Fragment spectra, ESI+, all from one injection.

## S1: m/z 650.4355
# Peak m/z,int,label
98.9858,10.6,
184.0732,100.0,C5H15NO4P+
185.0745,11.3,
293.1791,8.8,
315.1628,9.1,
321.1734,9.7,
321.2351,10.1,
351.2563,14.0,C24H33NO+•
359.2489,10.6,
431.0240,8.7,
492.7774,8.9,
495.9857,9.1,
647.3439,9.0,
650.4341,18.2,C33H65NO9P+ precursor
Ion C33H65NO9P+, likely [M+H]+ of C33H64NO9P; structure open. Class: Glycerophospholipids. tR 10.0 min.

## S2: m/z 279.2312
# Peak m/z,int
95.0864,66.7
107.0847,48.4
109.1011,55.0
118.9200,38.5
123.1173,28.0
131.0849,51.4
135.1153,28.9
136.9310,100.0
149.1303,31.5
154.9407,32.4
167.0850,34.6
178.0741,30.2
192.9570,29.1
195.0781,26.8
Composition C18H31O2+; not identified further. Much of the strong signal is not assigned to this ion. tR 8.9 min.

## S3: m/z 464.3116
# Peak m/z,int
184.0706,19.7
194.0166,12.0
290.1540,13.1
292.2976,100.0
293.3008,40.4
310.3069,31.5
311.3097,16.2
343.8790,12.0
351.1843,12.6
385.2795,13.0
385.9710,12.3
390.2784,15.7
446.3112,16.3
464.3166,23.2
Composition C23H47NO6P+; not identified further. A better scan would help confirm this. tR 9.1 min.

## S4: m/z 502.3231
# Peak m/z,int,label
104.1075,15.7,C5H14NO+
135.1142,6.9,
146.9840,9.3,C4H4O4P+
339.2833,12.0,
361.2695,7.9,
441.2326,7.1,
443.2501,100.0,C21H41NaO6P+
444.2543,28.1,
445.2684,30.5,C21H43NaO6P+
459.2477,20.9,
460.2499,7.7,
480.3403,7.0,
500.3294,7.1,
502.3233,14.3,C24H50NNaO6P+ precursor
Tentatively the lipid LPC O-16:1 (C24H50NO6P, [M+Na]+). tR 8.9 min.

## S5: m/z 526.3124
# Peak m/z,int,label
98.9844,7.6,H4O4P+
155.0097,21.5,C3H8O5P+
173.0197,13.7,C3H10O6P+
184.0727,40.2,C5H15NO4P+
185.0773,4.8,
341.3037,100.0,C21H41O3+
342.3076,28.4,
343.3083,5.0,
354.2984,13.3,C21H40NO3+
355.3027,6.0,
421.2666,5.1,
Tentatively the lipid LPS 18:0 (C24H48NO9P, [M+H]+). tR 9.3 min.

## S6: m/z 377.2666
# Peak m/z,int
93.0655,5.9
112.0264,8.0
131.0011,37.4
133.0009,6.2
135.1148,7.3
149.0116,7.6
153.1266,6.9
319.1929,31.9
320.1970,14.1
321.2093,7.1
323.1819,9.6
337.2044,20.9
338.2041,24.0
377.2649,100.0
Best ion formula, uncertain: C23H37O4+. A better scan would help confirm this. tR 10.1 min.

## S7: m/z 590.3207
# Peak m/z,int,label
104.1078,39.5,
128.0595,12.3,
146.9805,21.7,C2H5NaO4P+
184.0732,18.2,
208.0016,17.2,
280.1562,13.9,
313.2690,21.1,
343.1046,12.8,C17H21NaO4P+
367.1875,14.6,
407.2512,17.7,
408.2549,16.6,
531.2445,100.0,C27H41NaO7P+
532.2515,30.5,C27H42NaO7P+•
590.3182,19.5,C30H50NNaO7P+ precursor
Tentatively the lipid LPC 22:6 (C30H50NO7P, [M+Na]+). tR 8.6 min.

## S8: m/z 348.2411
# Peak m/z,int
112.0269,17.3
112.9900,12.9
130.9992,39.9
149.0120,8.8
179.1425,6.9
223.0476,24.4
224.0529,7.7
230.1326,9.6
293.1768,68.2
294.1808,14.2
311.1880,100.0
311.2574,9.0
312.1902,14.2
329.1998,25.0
No annotation. tR 9.8 min.

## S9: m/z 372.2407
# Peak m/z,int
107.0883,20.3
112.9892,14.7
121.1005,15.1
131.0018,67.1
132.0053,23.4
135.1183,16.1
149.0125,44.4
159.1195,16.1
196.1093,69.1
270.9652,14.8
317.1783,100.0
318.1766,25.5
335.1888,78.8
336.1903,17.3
Fragments with one fitting formula: 121.1005 C9H13+. tR 9.6 min.

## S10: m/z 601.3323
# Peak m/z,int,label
98.9867,6.7,
155.0105,10.9,C3H8O5P+
243.0256,4.1,C6H12O8P+
261.0344,9.5,
313.1452,4.2,
335.0683,9.3,
340.3060,4.0,
341.3032,100.0,C21H41O3+
342.3082,32.4,
429.3087,6.0,C24H46O4P+
Likely the lipid LPI 18:0 (C27H53O12P, [M+H]+). tR 9.2 min.

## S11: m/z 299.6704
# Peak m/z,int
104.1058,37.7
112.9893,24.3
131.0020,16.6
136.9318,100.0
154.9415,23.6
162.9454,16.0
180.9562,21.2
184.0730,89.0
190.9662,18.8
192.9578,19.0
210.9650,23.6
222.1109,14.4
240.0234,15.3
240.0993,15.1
Likely inorganic or metal-containing ion. A better scan would help confirm this. tR 9.5 min.

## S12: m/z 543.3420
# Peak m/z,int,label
104.1064,25.9,C5H14NO+
146.9807,21.6,
184.0722,8.5,C5H15NO4P+
341.3036,18.3,C21H41O3+
342.3098,6.5,
487.2775,100.0,C20H44N2O9P+
488.2817,8.8,
506.3556,7.4,
Tentatively the lipid LPS 18:0 (C24H48NO9P, [M+NH4]+). Another ion of the same compound would help confirm this. tR 9.4 min.

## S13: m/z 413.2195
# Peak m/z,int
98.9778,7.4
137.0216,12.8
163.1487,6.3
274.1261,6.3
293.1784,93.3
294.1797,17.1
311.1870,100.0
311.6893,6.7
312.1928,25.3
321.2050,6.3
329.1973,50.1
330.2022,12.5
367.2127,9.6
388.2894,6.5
Fragments with one fitting formula: 163.1487 C12H19+. Candidate ion formulas, none certain: C19H33N4O4S+ 0.09. tR 9.9 min.

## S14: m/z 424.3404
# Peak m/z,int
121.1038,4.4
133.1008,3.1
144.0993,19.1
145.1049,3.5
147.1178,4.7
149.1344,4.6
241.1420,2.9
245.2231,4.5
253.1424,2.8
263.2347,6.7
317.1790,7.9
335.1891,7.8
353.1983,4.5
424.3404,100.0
Best ion formula, uncertain: C25H46NO4+. tR 8.9 min.

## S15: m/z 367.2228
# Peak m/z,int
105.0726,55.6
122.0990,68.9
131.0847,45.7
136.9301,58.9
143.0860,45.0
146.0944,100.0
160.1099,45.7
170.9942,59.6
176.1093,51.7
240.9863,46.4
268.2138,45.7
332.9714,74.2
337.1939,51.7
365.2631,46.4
Best ion formula, uncertain: C24H31O3+. A better scan would help confirm this. Much of the strong signal is not assigned to this ion. tR 9.2 min.

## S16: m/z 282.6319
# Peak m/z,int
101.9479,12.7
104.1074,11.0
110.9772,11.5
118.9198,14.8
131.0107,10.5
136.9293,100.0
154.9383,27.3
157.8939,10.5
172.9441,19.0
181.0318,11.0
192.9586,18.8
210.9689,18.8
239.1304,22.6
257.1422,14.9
Likely inorganic or metal-containing ion. A better scan would help confirm this. tR 9.3 min.

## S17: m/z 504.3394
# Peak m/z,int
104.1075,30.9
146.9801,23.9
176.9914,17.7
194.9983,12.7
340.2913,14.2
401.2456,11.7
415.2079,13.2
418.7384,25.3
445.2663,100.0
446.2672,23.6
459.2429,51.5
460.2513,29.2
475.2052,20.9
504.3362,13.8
Best ion formula, uncertain: C24H52NNaO6P+. A better scan would help confirm this. tR 8.8 min.

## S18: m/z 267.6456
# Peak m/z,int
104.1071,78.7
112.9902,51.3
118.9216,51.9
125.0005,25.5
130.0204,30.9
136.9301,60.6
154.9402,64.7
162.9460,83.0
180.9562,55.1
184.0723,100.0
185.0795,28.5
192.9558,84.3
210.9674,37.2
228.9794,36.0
Likely inorganic or metal-containing ion. A better scan would help confirm this. tR 8.7 min.

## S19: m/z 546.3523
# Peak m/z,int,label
98.9859,5.4,
104.1068,18.9,C5H14NO+
105.1124,4.6,
124.9987,7.8,C2H6O4P+
146.9828,18.4,C4H4O4P+
184.0719,100.0,C5H15NO4P+
185.0753,9.5,
339.2853,8.7,
340.2883,5.2,
485.2627,13.1,
528.3431,5.5,C28H51NO6P+
528.3807,5.2,
544.3350,4.9,
546.3527,15.7,C28H53NO7P+ precursor
Tentatively the lipid LPC 20:3 (C28H52NO7P, [M+H]+). tR 8.8 min.

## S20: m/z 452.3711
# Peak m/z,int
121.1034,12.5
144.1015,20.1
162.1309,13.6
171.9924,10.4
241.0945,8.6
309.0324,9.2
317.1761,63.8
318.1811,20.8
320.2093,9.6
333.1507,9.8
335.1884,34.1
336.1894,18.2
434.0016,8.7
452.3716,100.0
Best ion formula, uncertain: C27H50NO4+. A better scan would help confirm this. Much of the strong signal is not assigned to this ion. tR 9.7 min.

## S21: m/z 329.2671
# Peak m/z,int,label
95.0854,24.4,C7H11+
107.0848,61.7,C8H11+
109.1014,36.1,C8H13+
111.1209,16.3,
121.1014,59.7,C9H13+
135.1150,100.0,
136.1199,14.6,
137.1277,14.4,
139.1138,17.5,
149.1335,32.1,
163.1471,27.8,C12H19+
219.2096,49.9,C16H27+
237.2209,40.7,C16H29O+
311.2585,25.4,C19H35O3+
Composition C19H37O4+; not identified further. Class: Glycerolipids. tR 9.8 min.

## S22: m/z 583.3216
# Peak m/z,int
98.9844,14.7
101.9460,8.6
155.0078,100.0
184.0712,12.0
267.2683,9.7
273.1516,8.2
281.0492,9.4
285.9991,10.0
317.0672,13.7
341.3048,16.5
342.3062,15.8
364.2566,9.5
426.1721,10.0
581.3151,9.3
Best ion formula, uncertain: C27H52O11P+. A better scan would help confirm this. Much of the strong signal is not assigned to this ion. tR 9.2 min.

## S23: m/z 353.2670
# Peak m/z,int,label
95.0863,38.0,C7H11+
105.0696,22.6,C8H9+
107.0857,44.3,C8H11+
121.1016,48.5,C9H13+
123.1172,25.4,C9H15+
133.1028,22.8,
135.1149,18.3,
145.1011,25.7,C11H13+
159.1146,28.9,
161.1310,22.2,C12H17+
173.1330,18.5,C13H17+
243.2130,20.3,
261.2199,100.0,C18H29O+
262.2259,24.1,
Ion C21H37O4+, likely [M+H]+ of C21H36O4; structure open. tR 9.6 min.

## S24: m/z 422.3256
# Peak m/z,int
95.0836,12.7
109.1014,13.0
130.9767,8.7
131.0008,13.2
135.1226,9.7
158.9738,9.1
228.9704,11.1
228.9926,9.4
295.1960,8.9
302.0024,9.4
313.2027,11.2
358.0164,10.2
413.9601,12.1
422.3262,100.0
Best ion formula, uncertain: C25H44NO4+. tR 8.6 min.

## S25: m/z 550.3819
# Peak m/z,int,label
104.1077,17.8,C5H14NO+
124.9970,7.1,
184.0727,100.0,C5H15NO4P+
185.0728,6.9,
196.1129,9.2,
244.0859,7.1,
317.1760,16.0,
341.3053,7.1,C21H41O3+
342.3188,13.0,
367.3250,10.6,
368.3184,9.4,
461.2646,6.9,
478.3233,7.9,
550.3860,17.2,C28H57NO7P+ precursor
Tentatively the lipid LPC 20:1 (C28H56NO7P, [M+H]+). tR 9.6 min.

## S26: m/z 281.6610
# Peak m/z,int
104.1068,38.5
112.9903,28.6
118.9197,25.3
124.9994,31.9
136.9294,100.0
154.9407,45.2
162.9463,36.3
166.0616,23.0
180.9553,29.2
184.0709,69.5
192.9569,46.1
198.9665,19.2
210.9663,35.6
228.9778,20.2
Likely inorganic or metal-containing ion. tR 9.4 min.

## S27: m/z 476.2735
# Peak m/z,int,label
120.9658,14.5,
195.0028,26.3,C3H9NaO6P+
289.0533,13.3,
306.2951,13.0,
313.2065,9.5,
313.2766,57.0,
314.2766,10.2,
337.2731,30.7,
353.2627,9.1,
415.2222,18.0,C19H37NaO6P+
422.7854,9.2,
433.2319,100.0,C19H39NaO7P+
434.2369,36.6,
476.2702,13.4,C21H44NNaO7P+ precursor
Likely the lipid LPE 16:0 (C21H44NO7P, [M+Na]+). tR 8.6 min.

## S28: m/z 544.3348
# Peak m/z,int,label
104.1055,34.7,
112.0513,6.7,
146.9809,24.6,C2H5NaO4P+
184.0714,41.2,C9H12O4+•
335.1914,7.1,
337.2640,6.8,
339.2924,15.5,C24H37N+•
447.6862,6.9,
483.2460,10.1,
484.2543,10.8,
485.2623,100.0,C23H43NaO7P+
486.2632,24.7,
487.2637,7.9,
544.3331,21.4,C26H52NNaO7P+ precursor
Best ion formula, uncertain: C26H52NNaO7P+. Class: Glycerophospholipids. tR 9.0 min.

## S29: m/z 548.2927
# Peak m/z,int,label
146.9797,27.4,C3HNO6+•
176.9911,25.7,C3H7NaO5P+
184.0737,38.1,
195.0057,17.9,
207.9966,37.1,C3H8NNaO6P+
234.9991,24.0,
341.3036,100.0,C21H41O3+
342.3080,18.5,
443.2561,26.1,C23H40O6P+
461.2635,94.3,
462.2625,27.4,C22H41NO7P+
487.2725,32.7,
488.2837,23.2,
548.2940,24.9,C24H48NNaO9P+ precursor
Tentatively the lipid LPS 18:0 (C24H48NO9P, [M+Na]+). tR 9.3 min.

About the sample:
Organism or sample type: Mus musculus
MS platform: maXis
Preparation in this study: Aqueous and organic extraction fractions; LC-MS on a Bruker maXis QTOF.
Extract: aqueous
Data set: Mouse dataset
